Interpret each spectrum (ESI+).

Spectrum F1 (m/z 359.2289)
medium [5–30 %]	70.0661 [C4H8N+], 83.0618, 84.0451 [C4H6NO+], 84.0793, 116.0719, 126.0550 [C6H8NO2+], 129.1012 [C6H13N2O+], 132.1007, 138.0917 [C8H12NO+], 140.0692, 144.0673, 155.1192, 165.0662 [C8H9N2O2+], 175.1168, 185.1246, 197.1271 [C10H17N2O2+], 199.1057, 200.1122, 200.1401 [C9H18N3O2+], 204.1630, 210.1258, 213.1306, 215.1398 [C10H19N2O3+], 243.1353 [C11H19N2O4+], 341.2090
large [> 30 %]	86.0968 [C5H12N+], 182.1286 [C9H16N3O+], 183.1128 [C9H15N2O2+]
Result: Likely formula C16H30N4O5 ([M+H]+, ion C16H31N4O5+). tR 127 s.
Candidates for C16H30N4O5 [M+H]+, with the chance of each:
  Gln-Val-Leu, CC(C)CC(NC(=O)C(NC(=O)C(N)CCC(N)=O)C(C)C)C(=O)O 0.27
  Gln-Val-Ile, CCC(C)C(NC(=O)C(NC(=O)C(N)CCC(N)=O)C(C)C)C(=O)O 0.08
  other 0.65

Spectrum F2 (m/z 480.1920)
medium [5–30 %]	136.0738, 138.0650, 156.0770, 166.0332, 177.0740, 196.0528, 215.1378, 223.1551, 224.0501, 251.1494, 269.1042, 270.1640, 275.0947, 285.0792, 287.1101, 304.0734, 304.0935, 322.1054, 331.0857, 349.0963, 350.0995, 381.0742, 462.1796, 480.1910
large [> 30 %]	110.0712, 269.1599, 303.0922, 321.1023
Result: Precursor loses H2O to 462.1796. No formula scored well. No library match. tR 121 s.

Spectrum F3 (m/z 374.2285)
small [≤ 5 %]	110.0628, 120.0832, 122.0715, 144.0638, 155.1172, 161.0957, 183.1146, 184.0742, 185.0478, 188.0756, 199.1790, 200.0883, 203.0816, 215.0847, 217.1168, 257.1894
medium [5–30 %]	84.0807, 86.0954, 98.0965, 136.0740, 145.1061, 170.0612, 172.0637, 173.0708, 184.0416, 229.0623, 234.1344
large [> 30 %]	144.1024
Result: By mass alone: 98.0965 C6H12N+, 86.0954 C5H12N+, 84.0807 C5H10N+. Tentative formulas, best first: C17H32N3O6+ 0.15. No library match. tR 136 s.

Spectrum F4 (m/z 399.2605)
small [≤ 5 %]	112.1105, 116.0697 [C5H10NO2+], 130.0509, 140.0812, 152.0733, 157.0812, 158.0978, 173.1318 [C13H17+], 179.0596, 211.0614, 229.1537 [C11H21N2O3+], 231.1337, 240.1188, 257.1479 [C12H21N2O4+], 266.1057
medium [5–30 %]	70.0652 [C4H8N+], 86.0965 [C5H12N+], 110.0717 [C5H8N3+], 130.0832, 136.0760 [C8H10NO+], 156.0805 [C11H10N+], 185.1680, 187.1456, 188.1159, 213.1234 [C10H17N2O3+], 217.1161, 384.2555
large [> 30 %]	187.1072 [C8H15N2O3+]
Result: Likely formula C19H34N4O5 ([M+H]+, ion C19H35N4O5+). tR 121 s.
Candidates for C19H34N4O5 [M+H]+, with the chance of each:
  CC(C)CC(N)C(=O)NC(C(=O)N1CCCC1C(=O)NC(C)C(=O)O)C(C)C (in silico) 0.06
  CCC(C)C(N)C(=O)NC(C(=O)N1CCCC1C(=O)NC(C)C(=O)O)C(C)C (in silico) 0.04
  CCC(C)C(NC(=O)C(N)C(C)C)C(=O)N1CCCC1C(=O)NC(C)C(=O)O (in silico) 0.04
  other 0.86

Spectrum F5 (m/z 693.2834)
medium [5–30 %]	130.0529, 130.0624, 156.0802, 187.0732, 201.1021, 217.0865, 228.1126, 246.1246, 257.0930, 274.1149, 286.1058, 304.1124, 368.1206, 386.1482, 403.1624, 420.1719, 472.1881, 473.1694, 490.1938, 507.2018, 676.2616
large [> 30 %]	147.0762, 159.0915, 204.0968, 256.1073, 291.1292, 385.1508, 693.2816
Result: Tentative formulas, best first: C39H42N4O6P+ 0.17. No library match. tR 70 s.

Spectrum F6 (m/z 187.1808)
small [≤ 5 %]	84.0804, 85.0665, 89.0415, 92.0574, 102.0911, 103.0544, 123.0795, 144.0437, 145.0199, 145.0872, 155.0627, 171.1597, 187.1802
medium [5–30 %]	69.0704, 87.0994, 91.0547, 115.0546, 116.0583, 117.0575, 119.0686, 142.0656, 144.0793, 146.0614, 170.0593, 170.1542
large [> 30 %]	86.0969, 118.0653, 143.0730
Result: Likely formula C10H22N2O ([M+H]+, ion C10H23N2O+). Some main peaks are unassigned, so the spectrum may be mixed. tR 64 s.

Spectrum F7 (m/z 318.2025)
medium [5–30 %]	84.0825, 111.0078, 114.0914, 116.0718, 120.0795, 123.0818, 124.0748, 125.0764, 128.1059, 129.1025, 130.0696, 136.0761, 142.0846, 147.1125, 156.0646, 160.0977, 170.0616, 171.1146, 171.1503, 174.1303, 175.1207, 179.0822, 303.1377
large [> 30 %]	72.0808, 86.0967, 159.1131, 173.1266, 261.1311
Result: By mass alone: 171.1503 C9H19N2O+, 116.0718 C5H10NO2+, 111.0078 C5H3O3+, 86.0967 C5H12N+, 72.0808 C4H10N+. No formula scored well. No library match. tR 135 s.

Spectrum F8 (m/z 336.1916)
small [≤ 5 %]	72.0804 [C4H10N+], 86.0952, 87.0445, 91.0542, 95.0838, 98.0586, 103.0557, 120.1612, 123.0425, 123.0810, 130.0857, 136.0770, 137.0804, 139.0005, 145.0994, 161.0939, 175.1171, 180.1038, 181.0812, 183.0642, 189.1228, 192.0995, 215.0792, 295.0585, 334.1618
medium [5–30 %]	121.0838, 219.1508
large [> 30 %]	120.0805 [C8H10N+]
Result: [M+H]+ of C17H25N3O4; a weak lead is Phe-Ile-Gly, CCC(C)C(NC(=O)C(N)Cc1ccccc1)C(=O)NCC(=O)O or something close to it. tR 131 s.
Candidates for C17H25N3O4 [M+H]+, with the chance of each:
  Phe-Leu-Gly, CC(C)CC(NC(=O)C(N)Cc1ccccc1)C(=O)NCC(=O)O 0.11
  Phe-Ile-Gly, CCC(C)C(NC(=O)C(N)Cc1ccccc1)C(=O)NCC(=O)O 0.10
  other 0.79

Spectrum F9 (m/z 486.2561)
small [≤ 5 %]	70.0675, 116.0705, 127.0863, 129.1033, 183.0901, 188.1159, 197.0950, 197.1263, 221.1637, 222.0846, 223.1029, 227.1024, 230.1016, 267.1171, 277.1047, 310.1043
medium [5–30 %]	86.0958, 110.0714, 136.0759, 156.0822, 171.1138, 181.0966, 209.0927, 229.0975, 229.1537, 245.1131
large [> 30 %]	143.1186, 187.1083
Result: By mass alone: 143.1186 C7H15N2O+, 86.0958 C5H12N+. No formula scored well. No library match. tR 112 s.

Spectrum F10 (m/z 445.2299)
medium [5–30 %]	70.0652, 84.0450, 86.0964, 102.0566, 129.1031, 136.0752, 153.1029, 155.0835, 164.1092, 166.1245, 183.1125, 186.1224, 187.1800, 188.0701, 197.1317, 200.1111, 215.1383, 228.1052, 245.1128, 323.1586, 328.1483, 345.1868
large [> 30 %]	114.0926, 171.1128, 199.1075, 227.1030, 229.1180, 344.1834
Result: By mass alone: 153.1029 C8H13N2O+, 129.1031 C6H13N2O+, 86.0964 C5H12N+, 84.0450 C4H6NO+, 70.0652 C4H8N+. Tentative formulas, best first: C19H33N4O8+ 0.08. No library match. tR 65 s.

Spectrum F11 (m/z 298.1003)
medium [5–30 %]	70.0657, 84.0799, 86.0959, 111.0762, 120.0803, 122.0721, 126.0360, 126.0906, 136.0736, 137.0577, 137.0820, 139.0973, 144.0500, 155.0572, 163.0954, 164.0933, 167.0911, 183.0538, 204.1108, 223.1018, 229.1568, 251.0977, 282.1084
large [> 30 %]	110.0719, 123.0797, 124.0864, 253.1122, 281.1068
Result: By mass alone: 120.0803 C8H10N+, 86.0959 C5H12N+, 84.0799 C5H10N+, 70.0657 C4H8N+. No formula scored well. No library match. tR 73 s.

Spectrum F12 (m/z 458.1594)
medium [5–30 %]	86.0955 [C5H12N+], 102.0543 [C4H8NO2+], 120.0416, 129.1022 [C6H13N2O+], 136.0752 [C8H10NO+], 138.0376 [C7H8NS+], 146.0623 [C6H12NOS+], 150.0543 [C8H8NO2+], 156.0464 [C7H10NOS+], 159.0846 [C8H15OS+], 167.0385, 183.1129 [C9H15N2O2+], 185.0447, 187.1070 [C8H15N2O3+], 213.1242 [C10H17N2O3+], 223.1082 [C11H15N2O3+], 229.1182 [C10H17N2O4+], 245.1123, 251.1051, 265.0965 [C16H13N2O2+], 267.0797 [C12H15N2O3S+], 268.0635 [C12H14NO4S+], 295.0753 [C13H15N2O4S+], 314.0873, 341.0790 [C14H17N2O6S+]
large [> 30 %]	166.0323 [C8H8NOS+], 184.0425 [C8H10NO2S+], 313.0859 [C13H17N2O5S+]
Result: Tentative composition C19H28N3O8S+. tR 152 s.

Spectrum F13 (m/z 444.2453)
medium [5–30 %]	70.0662 [C4H8N+], 86.0965 [C5H12N+], 125.1074 [C7H13N2+], 126.0531, 143.0794, 147.0739, 153.0698 [C12H9+], 153.1015 [C8H13N2O+], 157.0944, 158.0955 [C11H12N+], 170.0923 [C7H12N3O2+], 171.0757 [C7H11N2O3+], 173.1294 [C8H17N2O2+], 182.1010, 185.0912 [C8H13N2O3+], 187.0742 [C12H11O2+], 187.1059, 188.1020 [C7H14N3O3+], 189.0883 [C7H13N2O4+], 198.0851, 199.0754 [C13H11O2+], 200.1375, 217.1186 [C9H17N2O4+], 221.1642 [C13H21N2O+], 230.1608, 234.1324 [C10H20NO5+]
large [> 30 %]	181.0968 [C9H13N2O2+], 229.1547 [C11H21N2O3+]
Result: Tentative composition C19H34N5O7+. tR 121 s.

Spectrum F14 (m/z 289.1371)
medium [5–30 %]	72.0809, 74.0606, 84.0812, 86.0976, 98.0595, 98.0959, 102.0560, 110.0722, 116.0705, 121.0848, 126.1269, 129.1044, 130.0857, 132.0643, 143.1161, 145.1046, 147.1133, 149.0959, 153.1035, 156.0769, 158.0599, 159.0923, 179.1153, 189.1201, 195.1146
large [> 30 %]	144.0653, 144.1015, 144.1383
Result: By mass alone: 144.0653 C6H10NO3+, 132.0643 C5H10NO3+, 126.1269 C8H16N+, 121.0848 C5H13O3+, 116.0705 C5H10NO2+, 102.0560 C4H8NO2+, 98.0959 C6H12N+, 86.0976 C5H12N+, 84.0812 C5H10N+, 74.0606 C3H8NO+, 72.0809 C4H10N+. No formula scored well. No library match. tR 72 s.

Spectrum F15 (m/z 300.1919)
small [≤ 5 %]	111.0732, 122.0627, 137.0597, 137.0830, 137.1075 [C8H13N2+], 141.1025, 158.0931, 167.0882, 186.1012, 223.1074
medium [5–30 %]	70.0653 [C4H8N+], 84.0794 [C5H10N+], 86.0965 [C5H12N+], 110.0707 [C5H8N3+], 112.1129 [C7H14N+], 123.0794 [C8H11O+], 124.0870 [C6H10N3+], 126.0529, 129.1016 [C6H13N2O+], 130.0866 [C6H12NO2+], 144.0488, 152.0338 [C7H6NO3+], 158.1176 [C8H16NO2+], 188.1162, 189.0650, 253.1131, 281.1096
large [> 30 %]	187.1077 [C8H15N2O3+]
Result: Likely formula C14H25N3O4 ([M+H]+, ion C14H26N3O4+). tR 98 s.
Candidates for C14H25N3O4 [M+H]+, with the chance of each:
  Ile-Pro-Ala, CCC(C)C(N)C(=O)N1CCCC1C(=O)NC(C)C(=O)O 0.10
  Leu-Pro-Ala, CC(C)CC(N)C(=O)N1CCCC1C(=O)NC(C)C(=O)O 0.07
  other 0.83

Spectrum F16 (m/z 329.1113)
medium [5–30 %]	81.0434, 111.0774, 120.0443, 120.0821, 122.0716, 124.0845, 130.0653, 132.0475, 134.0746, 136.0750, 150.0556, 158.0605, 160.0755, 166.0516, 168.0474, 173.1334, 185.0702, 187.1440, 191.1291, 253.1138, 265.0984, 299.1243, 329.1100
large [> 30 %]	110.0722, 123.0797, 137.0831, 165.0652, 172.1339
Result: By mass alone: 172.1339 C9H18NO2+, 130.0653 C9H8N+. No formula scored well. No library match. tR 136 s.

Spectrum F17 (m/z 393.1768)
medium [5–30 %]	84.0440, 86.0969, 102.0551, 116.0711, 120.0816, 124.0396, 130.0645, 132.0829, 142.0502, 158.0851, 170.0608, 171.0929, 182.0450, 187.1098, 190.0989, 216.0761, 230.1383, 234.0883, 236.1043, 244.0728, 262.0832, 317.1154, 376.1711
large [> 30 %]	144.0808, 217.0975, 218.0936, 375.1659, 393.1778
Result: Precursor loses H2O to 375.1659, C8H13NO5 to 190.0989. By mass alone: 144.0808 C10H10N+, 142.0502 C6H8NO3+, 120.0816 C8H10N+, 116.0711 C5H10NO2+, 102.0551 C4H8NO2+, 86.0969 C5H12N+, 84.0440 C4H6NO+. Tentative formulas, best first: C18H25N4O6+ 0.37. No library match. tR 75 s.

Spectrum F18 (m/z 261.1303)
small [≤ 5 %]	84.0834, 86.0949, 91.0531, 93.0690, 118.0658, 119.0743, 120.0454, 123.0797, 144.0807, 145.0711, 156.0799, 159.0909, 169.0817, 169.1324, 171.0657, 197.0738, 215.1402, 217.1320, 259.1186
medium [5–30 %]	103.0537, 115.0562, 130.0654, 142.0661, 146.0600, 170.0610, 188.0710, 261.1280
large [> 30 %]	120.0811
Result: By mass alone: 103.0537 C8H7+. No formula scored well. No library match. tR 101 s.

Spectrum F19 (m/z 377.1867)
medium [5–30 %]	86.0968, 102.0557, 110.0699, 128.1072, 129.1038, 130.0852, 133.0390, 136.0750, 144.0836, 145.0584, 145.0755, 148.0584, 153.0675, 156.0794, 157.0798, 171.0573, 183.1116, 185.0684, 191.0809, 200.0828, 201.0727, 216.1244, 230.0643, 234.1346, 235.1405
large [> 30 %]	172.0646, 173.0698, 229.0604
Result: By mass alone: 102.0557 C4H8NO2+, 86.0968 C5H12N+. No formula scored well. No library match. tR 103 s.

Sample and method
Organism or sample type: Homo sapiens
Instrument: maXis
Material: feces (swab extract)
Method: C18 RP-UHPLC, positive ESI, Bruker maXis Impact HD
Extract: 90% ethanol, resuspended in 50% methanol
Study: feeding study
